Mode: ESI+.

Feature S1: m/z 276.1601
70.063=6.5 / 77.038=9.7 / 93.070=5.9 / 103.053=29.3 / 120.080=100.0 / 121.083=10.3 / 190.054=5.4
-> Ion C16H22NO3+, likely [M+H]+ of C16H21NO3; structure open. RT 3.4 min.
Chance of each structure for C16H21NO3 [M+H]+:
  2-[[(E)-hept-2-enoyl]amino]-3-phenylpropanoic acid, CCCCC=CC(=O)NC(Cc1ccccc1)C(=O)O 0.16
  N-(cyclohexylcarbonyl)phenylalanine, O=C(NC(Cc1ccccc1)C(=O)O)C1CCCCC1 0.09
  other 0.75
Assigned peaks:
  120.080 = C8H10N+
  103.053 = C8H7+
  93.070 = C7H9+
  77.038 = C6H5+

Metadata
Source: Homo sapiens
Mass spectrometer: maXis
Material: feces
Clinical group: Crohn's disease
Title: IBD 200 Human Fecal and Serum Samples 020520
